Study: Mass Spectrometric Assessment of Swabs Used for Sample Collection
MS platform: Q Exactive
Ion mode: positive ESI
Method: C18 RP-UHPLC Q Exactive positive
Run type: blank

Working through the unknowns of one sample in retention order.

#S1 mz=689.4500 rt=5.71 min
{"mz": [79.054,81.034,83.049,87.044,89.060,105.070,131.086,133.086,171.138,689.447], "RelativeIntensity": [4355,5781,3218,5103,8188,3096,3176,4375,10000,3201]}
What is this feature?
By mass alone: 171.138 C10H19O2+, 131.086 C10H11+, 105.070 C8H9+, 89.060 C4H9O2+, 87.044 C4H7O2+, 83.049 C5H7O+, 81.034 C5H5O+, 79.054 C6H7+. Commonly read as 89.060 (polyethylene glycol unit), though other structures fit. Formula candidates: C36H65O12+ (100% of fragment height).

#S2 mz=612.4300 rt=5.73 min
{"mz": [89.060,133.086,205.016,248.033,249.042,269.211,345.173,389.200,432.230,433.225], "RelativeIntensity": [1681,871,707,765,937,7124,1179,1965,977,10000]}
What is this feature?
By mass alone: 89.060 C4H9O2+. Commonly read as 89.060 (polyethylene glycol unit), though other structures fit.

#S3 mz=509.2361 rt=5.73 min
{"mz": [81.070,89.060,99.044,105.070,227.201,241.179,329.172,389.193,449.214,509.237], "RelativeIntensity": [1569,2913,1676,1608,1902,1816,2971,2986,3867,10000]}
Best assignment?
C24H38NaO10+; most likely C24H38O10 as [M+Na]+. No structure assigned. Confidence 0.89.
Peak assignments: 81.070 C6H9+; 89.060 C4H9O2+; 99.044 C5H7O2+; 105.070 C8H9+; 227.201 C14H27O2+; 329.172 C18H26NaO4+ (C6H12O6 lost); 389.193 C20H30NaO6+ (C4H8O4 lost); 449.214 C22H34NaO8+ (C2H4O2 lost); 509.237 C24H38NaO10+ (precursor)

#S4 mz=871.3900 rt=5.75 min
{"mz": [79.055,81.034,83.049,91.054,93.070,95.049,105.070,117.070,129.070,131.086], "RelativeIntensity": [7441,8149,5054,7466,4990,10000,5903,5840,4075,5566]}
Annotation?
By mass alone: 131.086 C10H11+, 129.070 C10H9+, 117.070 C9H9+, 105.070 C8H9+, 95.049 C6H7O+, 93.070 C7H9+, 91.054 C7H7+, 83.049 C5H7O+, 81.034 C5H5O+, 79.055 C6H7+. Commonly read as 91.054 (benzyl or tropylium), though other structures fit.

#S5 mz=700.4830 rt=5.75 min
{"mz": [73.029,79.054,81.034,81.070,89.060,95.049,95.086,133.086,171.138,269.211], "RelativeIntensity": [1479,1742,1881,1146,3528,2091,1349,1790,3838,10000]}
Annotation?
By mass alone: 171.138 C10H19O2+, 95.086 C7H11+, 95.049 C6H7O+, 89.060 C4H9O2+, 81.070 C6H9+, 81.034 C5H5O+, 79.054 C6H7+, 73.029 C3H5O2+. Commonly read as 89.060 (polyethylene glycol unit), though other structures fit. Formula candidates: C34H70NO13+ (100% of fragment height).

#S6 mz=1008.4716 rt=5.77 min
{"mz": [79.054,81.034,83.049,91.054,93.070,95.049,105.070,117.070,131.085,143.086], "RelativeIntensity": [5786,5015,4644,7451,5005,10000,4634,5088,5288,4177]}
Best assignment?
By mass alone: 143.086 C11H11+, 131.085 C10H11+, 117.070 C9H9+, 105.070 C8H9+, 95.049 C6H7O+, 93.070 C7H9+, 91.054 C7H7+, 83.049 C5H7O+, 81.034 C5H5O+, 79.054 C6H7+. Commonly read as 91.054 (benzyl or tropylium), though other structures fit.

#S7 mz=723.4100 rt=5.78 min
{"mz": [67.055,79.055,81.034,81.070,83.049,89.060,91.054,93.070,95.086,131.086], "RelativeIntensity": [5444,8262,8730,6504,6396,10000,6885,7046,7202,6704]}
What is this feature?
Formula candidates: C42H59O10+ (100% of fragment height). The first would be C42H58O10 as [M+H]+. If C42H59O10+: main product ions: 131.086 C10H11+, 95.086 C7H11+, 93.070 C7H9+, 91.054 C7H7+, 83.049 C5H7O+, 81.070 C6H9+, 81.034 C5H5O+, 79.055 C6H7+, 67.055 C5H7+.

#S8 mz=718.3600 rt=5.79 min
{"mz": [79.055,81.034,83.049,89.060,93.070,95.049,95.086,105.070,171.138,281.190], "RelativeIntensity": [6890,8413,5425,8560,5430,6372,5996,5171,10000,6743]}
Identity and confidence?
Tentative composition C34H56NO15+. Confidence 0.81.
Peak assignments: 79.055 C6H7+; 81.034 C5H5O+; 83.049 C5H7O+; 89.060 C4H9O2+; 93.070 C7H9+; 95.049 C6H7O+; 95.086 C7H11+; 105.070 C8H9+; 171.138 C10H19O2+; 281.190 C20H25O+
